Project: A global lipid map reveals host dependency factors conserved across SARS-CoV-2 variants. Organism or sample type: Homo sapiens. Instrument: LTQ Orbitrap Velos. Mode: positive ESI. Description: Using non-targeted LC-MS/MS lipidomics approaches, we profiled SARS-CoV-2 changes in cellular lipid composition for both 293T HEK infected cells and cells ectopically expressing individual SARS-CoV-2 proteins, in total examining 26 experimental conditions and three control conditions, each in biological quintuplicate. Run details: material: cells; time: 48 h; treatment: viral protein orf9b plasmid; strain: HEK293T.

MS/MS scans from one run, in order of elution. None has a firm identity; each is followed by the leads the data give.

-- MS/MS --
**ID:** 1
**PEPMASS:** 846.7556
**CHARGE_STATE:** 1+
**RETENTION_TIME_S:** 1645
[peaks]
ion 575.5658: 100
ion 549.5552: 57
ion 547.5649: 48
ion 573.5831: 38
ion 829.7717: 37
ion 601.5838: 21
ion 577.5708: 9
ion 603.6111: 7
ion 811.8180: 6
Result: Ion formula probably C53H100NO6+. A better scan would help confirm this.

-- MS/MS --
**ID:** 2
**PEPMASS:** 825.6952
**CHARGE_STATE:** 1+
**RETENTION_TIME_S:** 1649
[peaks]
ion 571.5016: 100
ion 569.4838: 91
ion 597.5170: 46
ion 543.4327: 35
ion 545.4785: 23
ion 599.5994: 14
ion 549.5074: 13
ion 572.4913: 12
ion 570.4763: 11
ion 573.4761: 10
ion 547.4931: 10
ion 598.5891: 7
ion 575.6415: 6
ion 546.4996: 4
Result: Ion formula C51H94NaO6+; adduct and structure open. A better scan would help confirm this.

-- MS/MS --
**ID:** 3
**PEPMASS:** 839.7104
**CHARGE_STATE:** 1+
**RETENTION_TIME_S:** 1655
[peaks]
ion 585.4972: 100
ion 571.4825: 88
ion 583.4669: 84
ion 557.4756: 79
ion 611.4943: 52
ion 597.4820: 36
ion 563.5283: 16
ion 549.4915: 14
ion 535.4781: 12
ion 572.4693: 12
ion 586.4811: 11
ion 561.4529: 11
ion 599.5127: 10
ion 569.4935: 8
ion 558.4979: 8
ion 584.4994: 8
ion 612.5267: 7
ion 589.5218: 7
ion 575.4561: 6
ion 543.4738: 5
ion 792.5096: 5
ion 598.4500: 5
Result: Ion formula C52H96NaO6+; adduct and structure open. Another ion of the same compound would help confirm this.

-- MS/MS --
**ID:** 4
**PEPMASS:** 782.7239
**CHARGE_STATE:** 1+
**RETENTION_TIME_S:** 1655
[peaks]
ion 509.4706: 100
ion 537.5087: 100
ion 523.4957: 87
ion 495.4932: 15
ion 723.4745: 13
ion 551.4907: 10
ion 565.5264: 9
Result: Ion formula C48H96NO6+; adduct and structure open.

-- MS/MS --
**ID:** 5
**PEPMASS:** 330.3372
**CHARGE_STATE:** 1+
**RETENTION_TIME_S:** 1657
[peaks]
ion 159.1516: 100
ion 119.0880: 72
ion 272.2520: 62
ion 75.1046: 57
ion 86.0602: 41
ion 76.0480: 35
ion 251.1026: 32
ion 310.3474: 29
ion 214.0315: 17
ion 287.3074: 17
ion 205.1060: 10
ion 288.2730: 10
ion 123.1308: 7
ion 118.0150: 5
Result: Ion formula probably C20H44NO2+. Some main peaks are unassigned, so the spectrum may be mixed.

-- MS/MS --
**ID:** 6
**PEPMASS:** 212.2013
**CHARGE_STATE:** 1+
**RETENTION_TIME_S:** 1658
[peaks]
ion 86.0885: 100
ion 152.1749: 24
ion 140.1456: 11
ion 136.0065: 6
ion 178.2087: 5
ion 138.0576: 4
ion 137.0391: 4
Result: Ion formula probably C13H26NO+. A better scan would help confirm this. Some main peaks are unassigned, so the spectrum may be mixed.

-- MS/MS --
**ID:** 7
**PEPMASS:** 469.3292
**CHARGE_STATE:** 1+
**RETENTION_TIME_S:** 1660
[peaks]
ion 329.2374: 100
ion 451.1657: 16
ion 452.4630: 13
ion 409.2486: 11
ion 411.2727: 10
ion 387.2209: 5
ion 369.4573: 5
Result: Ion formula probably C28H46NaO4+. A better scan would help confirm this. Some main peaks are unassigned, so the spectrum may be mixed.

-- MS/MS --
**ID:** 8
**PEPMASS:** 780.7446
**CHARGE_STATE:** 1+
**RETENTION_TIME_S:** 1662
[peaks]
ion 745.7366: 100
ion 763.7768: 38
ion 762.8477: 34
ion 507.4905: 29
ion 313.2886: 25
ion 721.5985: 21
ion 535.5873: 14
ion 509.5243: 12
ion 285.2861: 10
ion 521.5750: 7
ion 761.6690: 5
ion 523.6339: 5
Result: Ion formula probably C49H98NO5+.

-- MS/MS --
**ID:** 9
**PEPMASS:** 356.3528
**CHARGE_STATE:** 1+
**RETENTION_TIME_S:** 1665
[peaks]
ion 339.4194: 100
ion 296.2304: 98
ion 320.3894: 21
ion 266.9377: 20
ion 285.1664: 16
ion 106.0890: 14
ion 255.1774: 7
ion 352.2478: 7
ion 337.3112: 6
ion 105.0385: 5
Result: Ion formula probably C22H46NO2+. Some main peaks are unassigned, so the spectrum may be mixed.

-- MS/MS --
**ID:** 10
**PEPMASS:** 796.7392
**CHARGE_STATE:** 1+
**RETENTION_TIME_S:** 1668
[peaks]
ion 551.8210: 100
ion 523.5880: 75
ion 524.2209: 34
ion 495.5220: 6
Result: Ion formula probably C49H98NO6+. A better scan would help confirm this. Some main peaks are unassigned, so the spectrum may be mixed.

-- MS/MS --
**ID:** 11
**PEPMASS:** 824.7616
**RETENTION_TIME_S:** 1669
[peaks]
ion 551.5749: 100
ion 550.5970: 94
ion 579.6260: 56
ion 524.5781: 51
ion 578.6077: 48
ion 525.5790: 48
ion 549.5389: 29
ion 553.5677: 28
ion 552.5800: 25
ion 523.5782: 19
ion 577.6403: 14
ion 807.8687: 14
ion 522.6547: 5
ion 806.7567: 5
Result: Ion formula probably C51H100NO6+. What was isolated is the M+2 isotope of that ion.

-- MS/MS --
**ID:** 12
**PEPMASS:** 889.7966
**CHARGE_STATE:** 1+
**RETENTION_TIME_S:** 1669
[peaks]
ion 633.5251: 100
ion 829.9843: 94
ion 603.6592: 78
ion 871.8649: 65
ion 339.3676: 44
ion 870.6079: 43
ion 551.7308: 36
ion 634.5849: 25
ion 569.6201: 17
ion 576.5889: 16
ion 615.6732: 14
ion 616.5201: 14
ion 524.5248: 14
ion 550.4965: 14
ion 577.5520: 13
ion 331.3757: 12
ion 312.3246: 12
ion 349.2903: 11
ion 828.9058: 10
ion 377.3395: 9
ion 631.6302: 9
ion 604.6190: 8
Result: Ion formula probably C55H105N2O6+. Another ion of the same compound would help confirm this.

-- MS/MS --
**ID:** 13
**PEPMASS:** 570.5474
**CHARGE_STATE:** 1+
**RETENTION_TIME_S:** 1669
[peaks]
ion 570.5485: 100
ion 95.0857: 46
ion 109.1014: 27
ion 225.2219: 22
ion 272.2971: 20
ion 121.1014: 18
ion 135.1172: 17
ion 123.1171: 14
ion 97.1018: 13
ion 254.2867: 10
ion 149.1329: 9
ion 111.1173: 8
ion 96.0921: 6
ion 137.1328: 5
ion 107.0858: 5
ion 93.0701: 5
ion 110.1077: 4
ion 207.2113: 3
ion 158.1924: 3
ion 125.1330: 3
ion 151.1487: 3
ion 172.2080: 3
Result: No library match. Tentative formulas, best first: C35H72NO4+ (score 0.47, explains 78%). Low-mass fragments fit 151.1487 C11H19+, 149.1329 C11H17+, 137.1328 C10H17+, 135.1172 C10H15+, 125.1330 C9H17+, 123.1171 C9H15+, 121.1014 C9H13+, 111.1173 C8H15+, 109.1014 C8H13+, 107.0858 C8H11+, 97.1018 C7H13+, 95.0857 C7H11+, 93.0701 C7H9+.

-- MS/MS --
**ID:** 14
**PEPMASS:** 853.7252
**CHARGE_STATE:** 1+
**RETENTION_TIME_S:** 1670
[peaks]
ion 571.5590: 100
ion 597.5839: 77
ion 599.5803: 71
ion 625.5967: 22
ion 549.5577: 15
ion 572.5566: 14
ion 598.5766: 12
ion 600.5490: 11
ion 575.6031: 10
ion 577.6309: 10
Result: Ion formula C53H98NaO6+; adduct and structure open. A better scan would help confirm this.

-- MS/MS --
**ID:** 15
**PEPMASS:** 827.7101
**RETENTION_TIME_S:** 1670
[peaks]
ion 571.5471: 100 "C39H71O2+"
ion 599.5744: 50 "C39H76NaO2+"
ion 545.5185: 34
ion 573.5642: 27
ion 549.5415: 14
ion 572.5447: 9
ion 577.5930: 8 "C39H77O2+"
ion 523.5715: 7
ion 568.6260: 5
ion 551.6042: 5
ion 600.5496: 5
ion 543.5437: 5
Result: C51H96NaO6+; most likely C51H96O6 as [M+Na]+. No structure assigned. Likely class: Glycerolipids. A better scan would help confirm this. (p = 0.92)

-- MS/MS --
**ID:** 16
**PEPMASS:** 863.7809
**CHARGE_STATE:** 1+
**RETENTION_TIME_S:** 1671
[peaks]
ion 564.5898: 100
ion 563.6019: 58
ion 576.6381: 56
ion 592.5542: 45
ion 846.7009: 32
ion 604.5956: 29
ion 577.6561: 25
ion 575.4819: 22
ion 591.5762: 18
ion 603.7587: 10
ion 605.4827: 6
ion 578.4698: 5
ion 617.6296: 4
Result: Ion formula probably C53H103N2O6+. Another ion of the same compound would help confirm this.

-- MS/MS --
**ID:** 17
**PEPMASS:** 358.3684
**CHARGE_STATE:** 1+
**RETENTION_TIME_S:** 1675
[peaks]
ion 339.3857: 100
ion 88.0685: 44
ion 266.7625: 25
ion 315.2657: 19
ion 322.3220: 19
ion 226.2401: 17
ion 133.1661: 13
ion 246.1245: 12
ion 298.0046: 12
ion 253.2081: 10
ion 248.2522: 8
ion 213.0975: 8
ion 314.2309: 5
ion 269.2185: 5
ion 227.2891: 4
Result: Ion formula probably C22H48NO2+.

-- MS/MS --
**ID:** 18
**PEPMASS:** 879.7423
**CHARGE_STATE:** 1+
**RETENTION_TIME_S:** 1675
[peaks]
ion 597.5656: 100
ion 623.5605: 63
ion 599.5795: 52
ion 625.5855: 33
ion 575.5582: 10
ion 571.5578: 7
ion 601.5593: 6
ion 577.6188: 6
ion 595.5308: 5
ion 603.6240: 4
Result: Ion formula C55H100NaO6+; adduct and structure open. A better scan would help confirm this.

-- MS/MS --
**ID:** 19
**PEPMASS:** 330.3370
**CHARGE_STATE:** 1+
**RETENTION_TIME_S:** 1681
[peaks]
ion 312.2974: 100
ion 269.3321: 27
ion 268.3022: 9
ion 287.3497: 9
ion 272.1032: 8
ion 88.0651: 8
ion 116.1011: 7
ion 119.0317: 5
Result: Ion formula probably C20H44NO2+. Some main peaks are unassigned, so the spectrum may be mixed.

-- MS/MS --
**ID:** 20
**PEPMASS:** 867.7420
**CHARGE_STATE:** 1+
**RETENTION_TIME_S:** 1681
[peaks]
ion 585.5828: 100 "C37H77O4+"
ion 611.5675: 76
ion 599.5629: 60 "C37H75O5+"
ion 625.6178: 17
ion 613.5720: 13
ion 563.5746: 12
ion 571.6301: 11
ion 597.5768: 10
ion 589.5964: 9
ion 577.6181: 9
ion 639.5850: 6
Result: C54H100NaO6+; most likely C54H100O6 as [M+Na]+. No structure assigned. A better scan would help confirm this. (p = 0.91)

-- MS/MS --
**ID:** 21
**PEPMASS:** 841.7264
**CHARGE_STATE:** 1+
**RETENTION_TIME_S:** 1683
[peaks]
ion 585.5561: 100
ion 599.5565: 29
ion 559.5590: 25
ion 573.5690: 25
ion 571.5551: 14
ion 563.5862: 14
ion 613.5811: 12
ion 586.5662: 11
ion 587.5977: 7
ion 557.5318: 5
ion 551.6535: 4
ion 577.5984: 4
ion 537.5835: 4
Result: Ion formula C52H98NaO6+; adduct and structure open. A better scan would help confirm this.

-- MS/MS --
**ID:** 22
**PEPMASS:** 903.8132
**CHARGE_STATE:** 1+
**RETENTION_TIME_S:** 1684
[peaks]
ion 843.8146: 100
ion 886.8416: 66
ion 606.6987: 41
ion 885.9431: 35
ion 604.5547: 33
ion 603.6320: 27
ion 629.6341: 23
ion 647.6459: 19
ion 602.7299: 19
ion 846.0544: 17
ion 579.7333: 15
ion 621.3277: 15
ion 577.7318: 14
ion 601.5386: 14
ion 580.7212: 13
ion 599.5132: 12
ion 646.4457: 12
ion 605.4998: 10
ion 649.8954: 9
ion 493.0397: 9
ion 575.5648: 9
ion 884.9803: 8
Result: Ion formula probably C56H107N2O6+. Another ion of the same compound would help confirm this.
